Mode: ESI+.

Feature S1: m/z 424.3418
  81.0637 | 3%
  85.0283 | 31% [C4H5O2+]
  141.0564 | 3% [C7H9O3+]
  152.1056 | 3%
  154.0780 | 2%
  219.2122 | 2% [C16H27+]
  265.2545 | 4% [C18H33O+ (C7H13NO3 lost)]
  278.0760 | 3%
  293.2983 | 2%
  310.1296 | 3%
  335.1927 | 2%
  340.7237 | 3%
  400.7764 | 2%
  424.3437 | 100% [C25H46NO4+ (precursor)]
Annotation?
Composition C25H46NO4+; not identified further. A better scan would help confirm this. Eluted at 311 s.

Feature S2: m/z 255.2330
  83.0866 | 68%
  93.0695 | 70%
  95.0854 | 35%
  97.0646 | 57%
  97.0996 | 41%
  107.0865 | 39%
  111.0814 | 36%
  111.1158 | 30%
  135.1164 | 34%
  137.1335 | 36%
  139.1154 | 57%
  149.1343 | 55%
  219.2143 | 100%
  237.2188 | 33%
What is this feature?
Composition C16H31O2+; not identified further. Eluted at 312 s.

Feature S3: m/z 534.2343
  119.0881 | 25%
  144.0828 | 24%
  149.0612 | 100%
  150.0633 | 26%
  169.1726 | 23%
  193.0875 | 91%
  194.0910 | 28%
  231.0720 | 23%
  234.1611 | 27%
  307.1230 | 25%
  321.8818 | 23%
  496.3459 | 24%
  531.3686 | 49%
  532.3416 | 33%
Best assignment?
Best ion formula, uncertain: C27H36NO10+. A better scan would help confirm this. Some main peaks are unassigned, so the spectrum may be mixed. Eluted at 313 s.

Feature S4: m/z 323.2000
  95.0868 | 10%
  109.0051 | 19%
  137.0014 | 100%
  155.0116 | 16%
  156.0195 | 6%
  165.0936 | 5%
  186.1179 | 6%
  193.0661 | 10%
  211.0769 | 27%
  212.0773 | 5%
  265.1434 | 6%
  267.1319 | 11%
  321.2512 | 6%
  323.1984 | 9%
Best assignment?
Low-mass fragments fit 95.0868 C7H11+. Ranked ion formulas (unconfirmed): C15H32O5P+ (42% of fragment height). Eluted at 313 s.

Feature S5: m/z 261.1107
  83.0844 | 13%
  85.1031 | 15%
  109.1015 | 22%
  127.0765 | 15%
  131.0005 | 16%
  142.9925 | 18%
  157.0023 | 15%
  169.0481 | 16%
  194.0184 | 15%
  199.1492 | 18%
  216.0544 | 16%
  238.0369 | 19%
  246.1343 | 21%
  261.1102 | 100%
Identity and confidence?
Best ion formula, uncertain: C13H18NaO4+. A better scan would help confirm this. Eluted at 315 s.

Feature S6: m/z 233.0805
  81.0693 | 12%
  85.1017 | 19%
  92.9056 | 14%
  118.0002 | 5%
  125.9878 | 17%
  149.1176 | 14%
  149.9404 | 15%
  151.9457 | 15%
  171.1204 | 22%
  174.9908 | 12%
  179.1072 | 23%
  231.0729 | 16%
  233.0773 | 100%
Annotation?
Low-mass fragments fit 149.1176 C7H17O3+. Eluted at 316 s.

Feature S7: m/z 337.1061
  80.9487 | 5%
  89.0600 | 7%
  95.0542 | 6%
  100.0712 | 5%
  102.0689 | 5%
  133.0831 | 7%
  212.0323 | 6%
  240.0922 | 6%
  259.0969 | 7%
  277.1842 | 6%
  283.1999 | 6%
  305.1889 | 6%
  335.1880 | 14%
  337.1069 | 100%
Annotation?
Composition C18H18NaO5+; not identified further. Another ion of the same compound would help confirm this. Eluted at 317 s.

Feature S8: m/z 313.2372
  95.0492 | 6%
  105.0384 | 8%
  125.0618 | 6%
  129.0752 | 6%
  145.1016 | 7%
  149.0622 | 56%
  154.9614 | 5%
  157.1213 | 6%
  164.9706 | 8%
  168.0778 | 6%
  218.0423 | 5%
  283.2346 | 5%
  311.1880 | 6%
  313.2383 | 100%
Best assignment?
Best ion formula, uncertain: C18H33O4+. This spectrum alone may not be enough to confirm it. Eluted at 317 s.

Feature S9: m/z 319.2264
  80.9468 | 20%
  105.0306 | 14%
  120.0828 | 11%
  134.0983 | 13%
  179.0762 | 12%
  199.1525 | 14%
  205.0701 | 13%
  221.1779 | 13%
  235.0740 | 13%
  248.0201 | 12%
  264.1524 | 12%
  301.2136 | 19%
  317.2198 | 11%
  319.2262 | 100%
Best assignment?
Best ion formula, uncertain: C18H32NaO3+. Another ion of the same compound would help confirm this. Some main peaks are unassigned, so the spectrum may be mixed. Eluted at 317 s.

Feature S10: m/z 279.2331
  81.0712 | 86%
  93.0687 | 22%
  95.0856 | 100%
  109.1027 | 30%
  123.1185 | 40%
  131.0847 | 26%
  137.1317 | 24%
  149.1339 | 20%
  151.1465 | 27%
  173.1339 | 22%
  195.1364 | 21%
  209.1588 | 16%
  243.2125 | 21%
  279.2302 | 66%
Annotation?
Mass differences fit 2 H2O to 243.2125. Ranked ion formulas (unconfirmed): C18H31O2+ (48% of fragment height). Under C18H31O2+: fragments: 243.2125 C18H27+, 149.1339 C11H17+, 123.1185 C9H15+, 109.1027 C8H13+, 95.0856 C7H11+, 81.0712 C6H9+. Eluted at 318 s.

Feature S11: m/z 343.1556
  105.0340 | 63% [C7H5O+]
  106.0369 | 4%
  163.0765 | 100% [C10H11O2+ (C10H12O3 lost)]
  164.0815 | 13%
What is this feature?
[M+H]+ of C20H22O5; probably Di(propylene glycol) dibenzoate, CC(COCC(C)OC(=O)c1ccccc1)OC(=O)c1ccccc1 or a near isomer. Likely class: Benzene and substituted derivatives. Eluted at 321 s.
Possible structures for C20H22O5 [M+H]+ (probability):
Di(propylene glycol) dibenzoate, CC(COCC(C)OC(=O)c1ccccc1)OC(=O)c1ccccc1: 0.31
2-(2-benzoyloxypropoxy)propyl benzoate, CC(COC(=O)c1ccccc1)OCC(C)OC(=O)c1ccccc1: 0.11
3-(3-benzoyloxypropoxy)propyl benzoate, O=C(OCCCOCCCOC(=O)c1ccccc1)c1ccccc1: 0.10
2-(1-benzoyloxypropan-2-yloxy)propyl benzoate, CC(COC(=O)c1ccccc1)OC(C)COC(=O)c1ccccc1: 0.09
not listed: 0.39

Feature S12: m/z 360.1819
  77.0374 | 3%
  105.0341 | 49% [C7H5O+]
  106.0350 | 2%
  163.0766 | 100% [C10H11O2+ (C10H15NO3 lost)]
  164.0789 | 15%
What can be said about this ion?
[M+NH4]+ of C20H22O5; probably Di(propylene glycol) dibenzoate, CC(COCC(C)OC(=O)c1ccccc1)OC(=O)c1ccccc1 or a near isomer. Eluted at 321 s.
Possible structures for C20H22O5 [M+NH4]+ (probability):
Di(propylene glycol) dibenzoate, CC(COCC(C)OC(=O)c1ccccc1)OC(=O)c1ccccc1: 0.31
2-(2-benzoyloxypropoxy)propyl benzoate, CC(COC(=O)c1ccccc1)OCC(C)OC(=O)c1ccccc1: 0.14
2-(1-benzoyloxypropan-2-yloxy)propyl benzoate, CC(COC(=O)c1ccccc1)OC(C)COC(=O)c1ccccc1: 0.06
3-(3-benzoyloxypropoxy)propyl benzoate, O=C(OCCCOCCCOC(=O)c1ccccc1)c1ccccc1: 0.04
not listed: 0.45

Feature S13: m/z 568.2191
  105.0341 | 13% [C7H5O+]
  149.0608 | 100% [C9H9O2+]
  150.0616 | 8%
  151.0672 | 3%
  193.0876 | 24% [C11H13O3+]
  194.0933 | 5%
  233.0789 | 11%
  341.0995 | 4%
  565.3179 | 3%
Annotation?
C30H34NO10+; most likely C30H30O10 as [M+NH4]+. No structure assigned. A better scan would help confirm this. Eluted at 325 s.
Possible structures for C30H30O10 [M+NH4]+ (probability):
O=C(OCCOCCOC(=O)c1ccccc1C(=O)OCCOCCOC(=O)c1ccccc1)c1ccccc1 (in silico): 0.15
not listed: 0.85

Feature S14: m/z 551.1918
  105.0342 | 24% [C7H5O+]
  149.0607 | 100% [C9H9O2+]
  150.0651 | 11%
  193.0886 | 22%
  385.1244 | 2%
Which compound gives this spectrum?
Best ion formula, uncertain: C30H31O10+. A better scan would help confirm this. Eluted at 326 s.

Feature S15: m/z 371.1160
  77.0399 | 4%
  95.0485 | 4%
  105.0345 | 100% [C7H5O+]
  106.0375 | 10%
  163.0492 | 5%
  163.0775 | 43%
  194.0300 | 5%
  253.0134 | 3%
  277.0379 | 4%
  293.0377 | 4%
  311.0573 | 3%
  332.3048 | 3%
  341.0177 | 3%
  369.1386 | 4%
Annotation?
Best ion formula, uncertain: C20H19O7+. A better scan would help confirm this. Eluted at 334 s.

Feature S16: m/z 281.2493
  81.0705 | 42% [C6H9+]
  83.0859 | 92% [C6H11+ (C12H22O2 lost)]
  93.0701 | 40% [C7H9+ (C11H24O2 lost)]
  95.0868 | 31% [C7H11+ (C11H22O2 lost)]
  97.1009 | 100% [C7H13+ (C11H20O2 lost)]
  109.1016 | 33% [C8H13+ (C10H20O2 lost)]
  111.1182 | 84% [C8H15+ (C10H18O2 lost)]
  119.0866 | 29% [C9H11+ (C9H22O2 lost)]
  121.1025 | 31% [C9H13+ (C9H20O2 lost)]
  125.1329 | 37% [C9H17+ (C9H16O2 lost)]
  161.1359 | 56%
  189.1653 | 46%
  245.2284 | 70% [C18H29+ (2 H2O lost)]
  263.2386 | 75% [C18H31O+ (H2O lost)]
What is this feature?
C18H33O2+; most likely C18H32O2 as [M+H]+. No structure assigned. Eluted at 335 s.

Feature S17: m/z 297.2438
  81.0701 | 67% [C6H9+]
  83.0858 | 14% [C6H11+]
  93.0706 | 10% [C7H9+]
  95.0859 | 42% [C7H11+]
  109.1026 | 42% [C8H13+ (C10H20O3 lost)]
  123.1173 | 33% [C9H15+ (C9H18O3 lost)]
  127.1144 | 19%
  153.1280 | 17% [C10H17O+ (C8H16O2 lost)]
  155.1441 | 19% [C10H19O+ (C8H14O2 lost)]
  169.1245 | 100%
  251.2385 | 15% [C17H31O+ (CH2O2 lost)]
  279.2354 | 69%
  280.2368 | 12%
  297.2430 | 17% [C18H33O3+ (precursor)]
Which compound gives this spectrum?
Composition C18H33O3+; not identified further. Eluted at 347 s.

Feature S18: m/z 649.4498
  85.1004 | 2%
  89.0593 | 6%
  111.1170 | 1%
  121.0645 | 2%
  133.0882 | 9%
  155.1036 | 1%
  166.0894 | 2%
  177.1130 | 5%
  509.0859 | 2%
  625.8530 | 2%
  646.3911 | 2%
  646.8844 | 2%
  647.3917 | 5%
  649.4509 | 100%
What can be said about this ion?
Best ion formula, uncertain: C32H66NaO11+. Another ion of the same compound would help confirm this. Eluted at 350 s.

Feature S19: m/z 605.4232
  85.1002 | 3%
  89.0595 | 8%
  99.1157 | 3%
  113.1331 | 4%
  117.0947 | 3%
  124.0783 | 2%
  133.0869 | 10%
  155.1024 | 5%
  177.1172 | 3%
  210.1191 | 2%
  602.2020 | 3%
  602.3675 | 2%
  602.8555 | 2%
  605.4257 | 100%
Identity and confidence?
Best ion formula, uncertain: C30H62NaO10+. A better scan would help confirm this. Eluted at 351 s.

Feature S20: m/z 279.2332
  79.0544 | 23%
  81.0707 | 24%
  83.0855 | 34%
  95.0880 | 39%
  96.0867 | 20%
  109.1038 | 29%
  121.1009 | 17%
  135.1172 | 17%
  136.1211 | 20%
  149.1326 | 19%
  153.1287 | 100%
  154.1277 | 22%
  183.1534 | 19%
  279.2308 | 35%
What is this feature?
Composition C18H31O2+; not identified further. Some main peaks are unassigned, so the spectrum may be mixed. Eluted at 351 s.

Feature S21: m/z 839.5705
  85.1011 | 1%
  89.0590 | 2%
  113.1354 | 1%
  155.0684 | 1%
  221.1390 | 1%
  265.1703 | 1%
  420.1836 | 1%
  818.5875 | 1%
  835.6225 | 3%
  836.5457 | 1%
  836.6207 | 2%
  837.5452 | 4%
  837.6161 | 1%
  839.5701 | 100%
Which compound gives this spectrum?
Best ion formula, uncertain: C41H84NaO15+. Another ion of the same compound would help confirm this. Eluted at 354 s.

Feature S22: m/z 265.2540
  81.0699 | 32% [C6H9+ (C12H24O lost)]
  83.0862 | 37% [C6H11+ (C12H22O lost)]
  95.0846 | 20%
  97.1022 | 27% [C7H13+ (C11H20O lost)]
  107.0863 | 18% [C8H11+ (C10H22O lost)]
  109.1003 | 18%
  121.1028 | 29% [C9H13+ (C9H20O lost)]
  123.1147 | 13%
  135.1173 | 22% [C10H15+ (C8H18O lost)]
  149.1338 | 17% [C11H17+ (C7H16O lost)]
  165.1632 | 12%
  177.1655 | 19% [C13H21+ (C5H12O lost)]
  247.2413 | 65%
  265.2544 | 100% [C18H33O+ (precursor)]
Identity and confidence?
Composition C18H33O+; not identified further. Eluted at 354 s.

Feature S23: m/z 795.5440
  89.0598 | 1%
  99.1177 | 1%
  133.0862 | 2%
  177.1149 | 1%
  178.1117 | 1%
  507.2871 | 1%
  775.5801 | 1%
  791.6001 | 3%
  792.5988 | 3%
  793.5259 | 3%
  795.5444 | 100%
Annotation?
Best ion formula, uncertain: C39H80NaO14+. Another ion of the same compound would help confirm this. Eluted at 355 s.

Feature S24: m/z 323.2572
  79.0537 | 8%
  81.0689 | 12%
  83.0860 | 9% [C6H11+]
  95.0854 | 12% [C7H11+]
  99.0795 | 8%
  107.0854 | 10% [C8H11+]
  139.1120 | 7% [C9H15O+ (C9H21NaO2 lost)]
  149.1344 | 9%
  167.1483 | 7%
  213.1863 | 6% [C13H25O2+ (C5H11NaO lost)]
  247.2451 | 13%
  265.2552 | 44% [C18H33O+ (H3NaO2 lost)]
  283.2648 | 20% [C18H35O2+ (HNaO lost)]
  323.2577 | 100% [C18H36NaO3+ (precursor)]
What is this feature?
Best ion formula, uncertain: C18H36NaO3+. Eluted at 356 s.

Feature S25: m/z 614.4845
  85.1019 | 25% [C6H13+]
  89.0601 | 100% [C4H9O2+]
  99.1183 | 12% [C7H15+]
  111.1180 | 12% [C8H15+]
  113.1333 | 14% [C8H17+]
  133.0868 | 85% [C6H13O3+]
  177.1133 | 57% [C8H17O4+]
  221.1402 | 19% [C10H21O5+]
  271.2650 | 13% [C17H35O2+]
  315.2903 | 18% [C19H39O3+]
  415.2565 | 27% [C18H39O10+ (C13H29N lost)]
  597.4597 | 85% [C31H65O10+ (NH3 lost)]
  598.4617 | 27%
  614.4841 | 85% [C31H68NO10+ (precursor)]
Identity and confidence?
Tentatively CCCCCCCCCCCCCOCCOCCOCCOCCOCCOCCOCCOCCOCCO or a related isomer (C31H64O10, [M+NH4]+). Likely class: Organooxygen compounds. Eluted at 364 s.
Possible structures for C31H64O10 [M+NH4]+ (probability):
CCCCCCCCCCCCCOCCOCCOCCOCCOCCOCCOCCOCCOCCO: 0.37
CC(C)CCCCCCCCCCOCCOCCOCCOCCOCCOCCOCCOCCOCCO: 0.06
CCCCCCCCCCC(C)COCCOCCOCCOCCOCCOCCOCCOCCOCCO: 0.04
not listed: 0.53

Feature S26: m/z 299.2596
  81.0697 | 92% [C6H9+]
  83.0849 | 32%
  95.0873 | 47%
  97.1012 | 33% [C7H13+]
  109.1014 | 37% [C8H13+ (C10H22O3 lost)]
  111.1156 | 19%
  123.1182 | 52% [C9H15+ (C9H20O3 lost)]
  137.1325 | 17% [C10H17+ (C8H18O3 lost)]
  141.1297 | 100%
  235.2439 | 33% [C17H31+ (CH2O2 + H2O lost)]
  245.2284 | 27% [C18H29+ (3 H2O lost)]
  253.2537 | 62% [C17H33O+ (CH2O2 lost)]
  263.2399 | 41% [C18H31O+ (2 H2O lost)]
  299.2613 | 78% [C18H35O3+ (precursor)]
What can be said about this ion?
C18H35O3+; most likely C18H34O3 as [M+H]+. No structure assigned. Eluted at 368 s.
Possible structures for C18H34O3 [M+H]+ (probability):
10-Oxooctadecanoic acid, CCCCCCCCC(=O)CCCCCCCCC(=O)O: 0.26
FA 18:1+1O, CCCCCCCCC1OC1CCCCCCCC(=O)O: 0.05
not listed: 0.69

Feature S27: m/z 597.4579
  85.1019 | 20% [C6H13+]
  87.0448 | 8% [C4H7O2+]
  89.0601 | 89% [C4H9O2+]
  99.1169 | 11% [C7H15+]
  113.1327 | 13% [C8H17+]
  117.0919 | 11% [C6H13O2+]
  127.1506 | 8%
  133.0866 | 100% [C6H13O3+]
  134.0927 | 6%
  177.1127 | 48% [C8H17O4+]
  183.2111 | 16% [C13H27+]
  227.2398 | 6%
  415.2558 | 12% [C18H39O10+ (C13H26 lost)]
  597.4597 | 7% [C31H65O10+ (precursor)]
What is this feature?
C31H65O10+; most likely C31H64O10 as [M+H]+. No structure assigned. Likely class: Organooxygen compounds. Eluted at 373 s.
Possible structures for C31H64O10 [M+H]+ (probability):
CCCCCCCCCCCCCOCCOCCOCCOCCOCCOCCOCCOCCOCCO: 0.35
CCCCCCCCCCC(C)COCCOCCOCCOCCOCCOCCOCCOCCOCCO: 0.04
CC(C)CCCCCCCCCCOCCOCCOCCOCCOCCOCCOCCOCCOCCO: 0.04
CCCCCCCC(CCCCC)OCCOCCOCCOCCOCCOCCOCCOCCOCCO: 0.03
not listed: 0.54

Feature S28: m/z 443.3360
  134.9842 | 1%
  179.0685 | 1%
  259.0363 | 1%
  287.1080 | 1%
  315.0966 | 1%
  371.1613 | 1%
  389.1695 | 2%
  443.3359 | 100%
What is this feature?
Best ion formula, uncertain: C23H48NaO6+. Another ion of the same compound would help confirm this. Eluted at 376 s.

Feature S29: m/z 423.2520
  85.1013 | 5% [C6H13+]
  89.0605 | 25% [C4H9O2+]
  133.0861 | 19% [C6H13O3+]
  134.9850 | 22% [C3H4O4P+]
  152.9952 | 26% [C3H6O5P+]
  162.9807 | 19% [C4H4O5P+]
  177.1126 | 5% [C8H17O4+]
  180.9913 | 100% [C4H6O6P+]
  199.0020 | 25% [C4H8O7P+]
  237.0546 | 30% [C8H14O6P+ (C12H26O lost)]
  239.1512 | 13%
  255.0652 | 5% [C8H16O7P+ (C12H24 lost)]
  293.1189 | 9%
  311.1270 | 11% [C12H24O7P+ (C8H16 lost)]
Identity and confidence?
[M+H]+ of C20H39O7P, probably dibutyl 2-dibutoxyphosphorylbutanedioate, CCCCOC(=O)CC(C(=O)OCCCC)P(=O)(OCCCC)OCCCC. Eluted at 377 s.
Possible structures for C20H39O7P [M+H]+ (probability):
dibutyl 2-dibutoxyphosphorylbutanedioate, CCCCOC(=O)CC(C(=O)OCCCC)P(=O)(OCCCC)OCCCC: 0.75
not listed: 0.25

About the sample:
Species: Homo sapiens
Acquired on: maXis
Preparation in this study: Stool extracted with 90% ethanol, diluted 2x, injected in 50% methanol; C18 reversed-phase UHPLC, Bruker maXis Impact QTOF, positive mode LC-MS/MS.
This injection: treatment: antibiotic use: <1 month; material: stool; cesarean delivery: No; clinical group: rotavirus vaccine responder; extract: 90% ethanol
Project: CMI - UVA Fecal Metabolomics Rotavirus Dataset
Tags: CMI, GNPS, Fecal, Metabolomics
